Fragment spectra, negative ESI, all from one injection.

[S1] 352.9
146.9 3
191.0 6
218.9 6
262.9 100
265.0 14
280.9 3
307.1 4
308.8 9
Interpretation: Reads as inorganic or metal-containing ion. A better scan would help confirm this. (p = 0.78). Observed at 5.7 min. Energy setting: 35.

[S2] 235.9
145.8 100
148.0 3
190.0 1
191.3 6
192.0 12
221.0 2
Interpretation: Reads as inorganic or metal-containing ion. A better scan would help confirm this. (p = 0.78). Observed at 9.2 min. Energy setting: 35.

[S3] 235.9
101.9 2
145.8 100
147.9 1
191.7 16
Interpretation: Reads as inorganic or metal-containing ion. A better scan would help confirm this. (p = 0.78). Observed at 6.9 min. Energy setting: 35.

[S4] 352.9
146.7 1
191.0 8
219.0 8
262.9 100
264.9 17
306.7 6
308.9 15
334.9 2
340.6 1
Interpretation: Reads as inorganic or metal-containing ion. A better scan would help confirm this. (p = 0.78). Observed at 7.0 min. Energy setting: 35.

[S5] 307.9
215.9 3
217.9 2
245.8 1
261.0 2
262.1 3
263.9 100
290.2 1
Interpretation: Reads as inorganic or metal-containing ion. A better scan would help confirm this. (p = 0.78). Observed at 6.9 min. Energy setting: 35.

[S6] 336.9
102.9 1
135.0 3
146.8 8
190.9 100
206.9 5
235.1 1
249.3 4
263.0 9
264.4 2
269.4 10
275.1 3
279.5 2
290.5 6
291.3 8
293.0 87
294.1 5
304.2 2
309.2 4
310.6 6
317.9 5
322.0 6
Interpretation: Reads as inorganic or metal-containing ion. A better scan would help confirm this. (p = 0.78). Observed at 7.4 min. Energy setting: 35.

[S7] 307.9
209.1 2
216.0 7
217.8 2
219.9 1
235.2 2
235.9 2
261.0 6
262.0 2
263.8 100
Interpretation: Reads as inorganic or metal-containing ion. A better scan would help confirm this. (p = 0.78). Observed at 8.6 min. Energy setting: 35.

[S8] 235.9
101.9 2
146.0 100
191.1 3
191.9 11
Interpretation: Reads as inorganic or metal-containing ion. A better scan would help confirm this. (p = 0.78). Observed at 5.8 min. Energy setting: 35.

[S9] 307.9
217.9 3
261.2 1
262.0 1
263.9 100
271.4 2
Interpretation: Best ion formula, uncertain: C7H4Br2NO3-. A better scan would help confirm this. Observed at 5.7 min. Energy setting: 35.

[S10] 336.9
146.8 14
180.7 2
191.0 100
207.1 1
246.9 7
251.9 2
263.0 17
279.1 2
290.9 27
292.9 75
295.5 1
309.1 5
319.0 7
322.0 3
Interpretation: Reads as inorganic or metal-containing ion. A better scan would help confirm this. (p = 0.77). Observed at 6.8 min. Energy setting: 35.

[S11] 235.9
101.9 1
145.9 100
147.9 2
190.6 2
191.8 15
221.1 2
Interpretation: Reads as inorganic or metal-containing ion. A better scan would help confirm this. (p = 0.78). Observed at 8.6 min. Energy setting: 35.

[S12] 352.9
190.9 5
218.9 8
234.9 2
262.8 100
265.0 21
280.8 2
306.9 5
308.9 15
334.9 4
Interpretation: Reads as inorganic or metal-containing ion. A better scan would help confirm this. (p = 0.78). Observed at 8.0 min. Energy setting: 35.

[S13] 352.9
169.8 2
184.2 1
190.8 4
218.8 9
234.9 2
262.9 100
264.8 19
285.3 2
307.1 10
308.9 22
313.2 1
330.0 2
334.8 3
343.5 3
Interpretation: Reads as inorganic or metal-containing ion. A better scan would help confirm this. (p = 0.78). Observed at 9.2 min. Energy setting: 35.

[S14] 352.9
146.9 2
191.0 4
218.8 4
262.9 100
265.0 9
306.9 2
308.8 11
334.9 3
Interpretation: Reads as inorganic or metal-containing ion. A better scan would help confirm this. (p = 0.78). Observed at 6.3 min. Energy setting: 35.

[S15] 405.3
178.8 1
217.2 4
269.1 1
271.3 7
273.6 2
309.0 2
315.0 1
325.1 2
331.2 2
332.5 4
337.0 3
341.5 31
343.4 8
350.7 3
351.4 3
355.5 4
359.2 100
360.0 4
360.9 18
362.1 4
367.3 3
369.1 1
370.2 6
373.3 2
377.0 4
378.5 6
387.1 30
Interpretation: Best ion formula, uncertain: C21H41O5S-. This spectrum alone may not be enough to confirm it. Observed at 51.4 min. Energy setting: 35.

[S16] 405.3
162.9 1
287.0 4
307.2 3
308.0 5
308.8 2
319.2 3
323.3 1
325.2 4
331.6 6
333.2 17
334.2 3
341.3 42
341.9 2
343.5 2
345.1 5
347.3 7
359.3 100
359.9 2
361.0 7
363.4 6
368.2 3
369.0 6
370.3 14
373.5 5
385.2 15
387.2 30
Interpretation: Best ion formula, uncertain: C21H41O5S-. This spectrum alone may not be enough to confirm it. Observed at 47.9 min. Energy setting: 35.

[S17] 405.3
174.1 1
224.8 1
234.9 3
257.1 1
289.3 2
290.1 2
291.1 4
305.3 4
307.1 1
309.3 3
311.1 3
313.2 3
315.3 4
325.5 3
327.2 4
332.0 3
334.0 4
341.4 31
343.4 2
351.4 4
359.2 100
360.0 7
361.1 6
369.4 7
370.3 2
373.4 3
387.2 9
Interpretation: Best ion formula, uncertain: C21H41O5S-. This spectrum alone may not be enough to confirm it. Observed at 54.9 min. Energy setting: 35.

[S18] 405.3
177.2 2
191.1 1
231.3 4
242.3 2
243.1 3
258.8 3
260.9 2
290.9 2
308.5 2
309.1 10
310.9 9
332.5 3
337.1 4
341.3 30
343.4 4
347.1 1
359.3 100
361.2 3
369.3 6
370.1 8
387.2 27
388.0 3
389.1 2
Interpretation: Best ion formula, uncertain: C21H41O5S-. This spectrum alone may not be enough to confirm it. Observed at 52.6 min. Energy setting: 35.

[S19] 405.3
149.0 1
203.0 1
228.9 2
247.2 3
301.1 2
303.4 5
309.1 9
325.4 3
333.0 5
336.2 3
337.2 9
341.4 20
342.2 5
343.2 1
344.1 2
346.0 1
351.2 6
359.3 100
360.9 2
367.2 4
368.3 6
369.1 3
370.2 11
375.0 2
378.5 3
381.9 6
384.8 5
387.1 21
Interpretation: Best ion formula, uncertain: C21H41O5S-. This spectrum alone may not be enough to confirm it. Observed at 54.2 min. Energy setting: 35.

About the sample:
Instrument: LTQ-FT (Thermo Fisher Scientific)
Sample metadata: a blank or control run
Study: LC-MS analysis of parsley
